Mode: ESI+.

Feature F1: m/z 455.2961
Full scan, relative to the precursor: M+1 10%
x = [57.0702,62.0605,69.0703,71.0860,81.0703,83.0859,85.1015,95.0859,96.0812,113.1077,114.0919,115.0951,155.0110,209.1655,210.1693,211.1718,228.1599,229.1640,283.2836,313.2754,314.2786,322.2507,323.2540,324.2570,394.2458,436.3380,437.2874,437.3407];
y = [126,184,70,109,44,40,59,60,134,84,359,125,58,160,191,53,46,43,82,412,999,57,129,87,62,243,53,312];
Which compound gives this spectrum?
The ion is C21H45NO7P+. What was isolated is the M+1 isotope of that ion. It comes off at 83 s. Energy setting: 35.

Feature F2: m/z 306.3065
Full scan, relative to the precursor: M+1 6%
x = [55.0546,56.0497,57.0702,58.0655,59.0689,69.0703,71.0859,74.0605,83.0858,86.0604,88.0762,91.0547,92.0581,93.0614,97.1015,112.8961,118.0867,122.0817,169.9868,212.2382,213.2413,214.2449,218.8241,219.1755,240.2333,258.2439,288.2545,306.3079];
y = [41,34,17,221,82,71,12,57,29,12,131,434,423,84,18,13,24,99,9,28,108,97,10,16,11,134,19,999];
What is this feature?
Tentative composition C21H38N+. What was isolated is the M+2 isotope of that ion. It comes off at 83 s. Energy setting: 35.

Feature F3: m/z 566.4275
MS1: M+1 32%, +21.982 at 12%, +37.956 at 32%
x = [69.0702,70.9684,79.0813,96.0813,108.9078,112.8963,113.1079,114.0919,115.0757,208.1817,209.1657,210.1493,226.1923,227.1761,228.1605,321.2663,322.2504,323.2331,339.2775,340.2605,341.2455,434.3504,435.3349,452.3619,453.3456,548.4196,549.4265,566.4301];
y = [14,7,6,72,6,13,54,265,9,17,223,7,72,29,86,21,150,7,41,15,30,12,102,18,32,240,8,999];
annotation = ["C5H9+","","","C6H10N+","","","C6H13N2+","C6H12NO+","","C12H22N3+","C12H21N2O+","","C12H24N3O+","C12H23N2O2+","C12H22NO3+","","C18H32N3O2+","","C18H35N4O2+","C18H34N3O3+","C18H33N2O4+","C24H44N5O2+","C24H43N4O3+","C24H46N5O3+","C24H45N4O4+","C30H54N5O4+ (loss of H2O)","","precursor"]
Which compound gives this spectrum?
[M+H]+ of C30H55N5O5; best candidate, uncertain: O=C1CCCCCNC(=O)CCCCCNC(=O)CCCCCNC(=O)CCCCCNC(=O)CCCCCN1. Confidence 0.58. It comes off at 85 s. Energy setting: 35.
Candidates for C30H55N5O5 [M+H]+, with the chance of each: O=C1CCCCCNC(=O)CCCCCNC(=O)CCCCCNC(=O)CCCCCNC(=O)CCCCCN1 (0.58) | something else (0.42)

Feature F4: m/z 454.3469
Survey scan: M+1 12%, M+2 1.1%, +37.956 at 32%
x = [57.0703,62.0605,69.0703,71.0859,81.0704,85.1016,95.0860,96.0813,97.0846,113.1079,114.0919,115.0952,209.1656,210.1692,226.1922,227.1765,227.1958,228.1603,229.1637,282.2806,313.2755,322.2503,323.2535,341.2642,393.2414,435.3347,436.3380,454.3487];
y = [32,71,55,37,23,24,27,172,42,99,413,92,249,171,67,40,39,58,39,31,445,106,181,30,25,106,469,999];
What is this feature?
Ion C24H45N4O4+, likely [M+H]+ of C24H44N4O4; structure open. What was isolated is the M+1 isotope of that ion. Confidence 0.75. It comes off at 85 s. Energy setting: 35.

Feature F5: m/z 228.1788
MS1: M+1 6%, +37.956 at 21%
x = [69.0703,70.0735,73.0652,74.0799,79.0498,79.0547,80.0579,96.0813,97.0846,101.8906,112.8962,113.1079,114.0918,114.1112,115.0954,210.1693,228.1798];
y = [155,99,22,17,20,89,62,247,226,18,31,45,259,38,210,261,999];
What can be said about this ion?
The ion is C12H23N2O2+. What was isolated is the M+1 isotope of that ion. It comes off at 89 s. Energy setting: 35.

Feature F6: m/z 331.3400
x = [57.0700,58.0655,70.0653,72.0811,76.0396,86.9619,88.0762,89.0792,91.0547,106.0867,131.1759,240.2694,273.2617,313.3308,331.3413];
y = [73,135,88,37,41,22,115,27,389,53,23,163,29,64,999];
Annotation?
Tentative composition C20H44NO2+. What was isolated is the M+1 isotope of that ion. Confidence 0.65. It comes off at 84 s. Energy setting: 35.

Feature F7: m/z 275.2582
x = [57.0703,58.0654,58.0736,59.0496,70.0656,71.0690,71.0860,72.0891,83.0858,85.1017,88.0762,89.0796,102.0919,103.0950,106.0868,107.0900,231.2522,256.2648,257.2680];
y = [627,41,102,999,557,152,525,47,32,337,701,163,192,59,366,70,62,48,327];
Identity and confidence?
Formula: undetermined. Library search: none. The spectrum may be mixed. It comes off at 85 s. Energy setting: 35.

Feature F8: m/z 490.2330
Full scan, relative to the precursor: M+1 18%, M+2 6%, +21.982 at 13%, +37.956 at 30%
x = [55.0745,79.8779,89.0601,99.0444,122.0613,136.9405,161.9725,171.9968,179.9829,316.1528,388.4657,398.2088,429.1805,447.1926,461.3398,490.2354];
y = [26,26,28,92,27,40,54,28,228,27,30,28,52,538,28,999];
annotation = ["","","C4H9O2+","C5H7O2+","C7H8NO+","","C2H6KNO3P+","","C2H8KNO4P+","","","","C19H35KO6P+ (loss of C2H7NO)","C19H37KO7P+ (loss of C2H5N)","","precursor"]
Which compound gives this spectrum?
Tentatively the lipid LPE 16:1 (C21H42NO7P, [M+K]+). Another ion of the same compound would help confirm this. Confidence 0.53. It comes off at 83 s. Energy setting: 35.

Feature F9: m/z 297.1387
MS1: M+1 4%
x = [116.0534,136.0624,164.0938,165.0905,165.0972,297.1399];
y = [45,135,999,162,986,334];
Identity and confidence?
Ion C12H18N5O4+, likely [M+H]+ of C12H17N5O4; structure open. What was isolated is the M+1 isotope of that ion. Confidence 0.71. It comes off at 91 s. Energy setting: 35.

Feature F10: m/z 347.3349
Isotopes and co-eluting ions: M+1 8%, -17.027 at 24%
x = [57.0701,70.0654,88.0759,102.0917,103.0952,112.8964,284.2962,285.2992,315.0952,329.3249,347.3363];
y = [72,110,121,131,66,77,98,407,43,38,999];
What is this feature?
The ion is C20H44NO3+. What was isolated is the M+1 isotope of that ion. It comes off at 84 s. Energy setting: 35.

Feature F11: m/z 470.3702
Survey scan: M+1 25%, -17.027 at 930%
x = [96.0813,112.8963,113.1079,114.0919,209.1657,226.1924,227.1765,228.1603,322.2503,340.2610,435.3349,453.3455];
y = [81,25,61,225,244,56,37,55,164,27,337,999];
annotation = ["C6H10N+","","C6H13N2+","C6H12NO+","C12H21N2O+","C12H24N3O+","","C12H22NO3+","C18H32N3O2+","","C24H43N4O3+ (loss of H2O + NH3)","C24H45N4O4+ (loss of NH3)"]
What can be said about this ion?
[M+NH4]+ of C24H44N4O4; best candidate, uncertain: O=C1CCCCCNC(=O)CCCCCNC(=O)CCCCCNC(=O)CCCCCN1. Likely class: Lactams. Confidence 0.63. It comes off at 87 s. Energy setting: 35.
Candidates for C24H44N4O4 [M+NH4]+, with the chance of each: O=C1CCCCCNC(=O)CCCCCNC(=O)CCCCCNC(=O)CCCCCN1 (0.63) | something else (0.37)

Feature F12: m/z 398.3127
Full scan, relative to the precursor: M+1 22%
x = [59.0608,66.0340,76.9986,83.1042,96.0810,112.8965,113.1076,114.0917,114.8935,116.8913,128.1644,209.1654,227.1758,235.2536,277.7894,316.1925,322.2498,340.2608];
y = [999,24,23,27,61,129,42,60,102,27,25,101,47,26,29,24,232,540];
annotation = ["C2H7N2+","","","","C6H10N+","","C6H13N2+","C6H12NO+","","","","C12H21N2O+","C12H23N2O2+","","","","C18H32N3O2+ (loss of C2H8N2O)","C18H34N3O3+ (loss of C2H6N2)"]
Annotation?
Tentative composition C20H40N5O3+. Another ion of the same compound would help confirm this. Confidence 0.55. It comes off at 89 s. Energy setting: 35.

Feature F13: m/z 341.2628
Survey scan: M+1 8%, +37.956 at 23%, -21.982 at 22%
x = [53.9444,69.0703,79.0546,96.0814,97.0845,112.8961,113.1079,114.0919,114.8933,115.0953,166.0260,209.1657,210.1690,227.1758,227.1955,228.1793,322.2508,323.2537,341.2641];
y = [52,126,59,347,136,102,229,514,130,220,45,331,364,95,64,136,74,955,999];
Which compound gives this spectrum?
The ion is C18H34N3O3+. What was isolated is the M+1 isotope of that ion. It comes off at 91 s. Energy setting: 35.

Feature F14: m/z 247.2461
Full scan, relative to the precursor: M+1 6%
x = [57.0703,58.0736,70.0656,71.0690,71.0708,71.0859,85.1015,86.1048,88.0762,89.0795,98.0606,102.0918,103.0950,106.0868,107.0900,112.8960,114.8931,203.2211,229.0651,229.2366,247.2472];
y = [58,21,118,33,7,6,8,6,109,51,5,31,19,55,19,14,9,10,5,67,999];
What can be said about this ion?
The ion is C14H32NO2+. What was isolated is the M+1 isotope of that ion. Confidence 0.98. It comes off at 83 s. Energy setting: 35.

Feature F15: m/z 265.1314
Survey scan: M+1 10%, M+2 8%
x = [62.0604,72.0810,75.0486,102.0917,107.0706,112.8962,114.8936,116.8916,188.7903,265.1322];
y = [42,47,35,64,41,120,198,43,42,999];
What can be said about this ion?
The ion is C12H22KN2O2+. Another ion of the same compound would help confirm this. It comes off at 87 s. Energy setting: 35.

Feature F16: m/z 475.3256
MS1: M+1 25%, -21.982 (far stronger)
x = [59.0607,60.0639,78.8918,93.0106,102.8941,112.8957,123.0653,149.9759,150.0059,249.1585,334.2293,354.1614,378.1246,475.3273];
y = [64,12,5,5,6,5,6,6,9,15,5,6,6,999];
annotation = ["C2H7N2+","","","","","","","","","C12H22N2NaO2+","C22H28N3+","","","precursor"]
Which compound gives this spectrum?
[M+Na]+ of C24H44N4O4, probably O=C1CCCCCNC(=O)CCCCCNC(=O)CCCCCNC(=O)CCCCCN1. Another ion of the same compound would help confirm this. Confidence 0.73. It comes off at 88 s. Energy setting: 35.

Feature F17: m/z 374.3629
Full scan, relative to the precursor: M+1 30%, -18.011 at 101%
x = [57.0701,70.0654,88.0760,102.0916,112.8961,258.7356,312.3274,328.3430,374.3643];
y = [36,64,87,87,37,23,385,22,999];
annotation = ["C4H9+","C4H8N+","C4H10NO+","C5H12NO+","","","C20H42NO+ (loss of C2H6O2)","","precursor"]
What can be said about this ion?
[M+H]+ of C22H47NO3; a weak lead is 2-[hexadecyl-[2-(2-hydroxyethoxy)ethyl]amino]ethanol, CCCCCCCCCCCCCCCCN(CCO)CCOCCO or something close to it. Confidence 0.60. It comes off at 84 s. Energy setting: 35.
Candidates for C22H47NO3 [M+H]+, with the chance of each: 2-[hexadecyl-[2-(2-hydroxyethoxy)ethyl]amino]ethanol, CCCCCCCCCCCCCCCCN(CCO)CCOCCO (0.60) | something else (0.40)

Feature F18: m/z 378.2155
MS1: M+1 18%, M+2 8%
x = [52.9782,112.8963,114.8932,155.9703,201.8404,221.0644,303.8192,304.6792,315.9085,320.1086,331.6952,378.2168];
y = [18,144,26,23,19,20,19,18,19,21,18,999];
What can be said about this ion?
The ion is C18H33KN3O3+. Another ion of the same compound would help confirm this. It comes off at 87 s. Energy setting: 35.

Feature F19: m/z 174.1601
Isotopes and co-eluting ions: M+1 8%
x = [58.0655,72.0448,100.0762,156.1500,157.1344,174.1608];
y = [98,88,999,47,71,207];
annotation = ["C3H8N+","C3H6NO+","C5H10NO+ (loss of C3H10N2)","C8H18N3+ (loss of H2O)","C8H17N2O+ (loss of NH3)","precursor"]
What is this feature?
[M+H]+ of C8H19N3O; a weak lead is N-[3-(3-aminopropylamino)propyl]acetamide, CC(=O)NCCCNCCCN or something close to it. Likely class: Carboxylic acids and derivatives. Confidence 0.52. It comes off at 89 s. Energy setting: 35.
Candidates for C8H19N3O [M+H]+, with the chance of each: N-[3-(3-aminopropylamino)propyl]acetamide, CC(=O)NCCCNCCCN (0.38) | something else (0.62)

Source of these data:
Organism: Vibrio cholerae
MS platform: Thermo Fusion Orbitrap
Sample metadata: method: hilic pos; material: bacterial cells; strain: N16961 background; sample source: Bacterial origin; factor: mutanat
Data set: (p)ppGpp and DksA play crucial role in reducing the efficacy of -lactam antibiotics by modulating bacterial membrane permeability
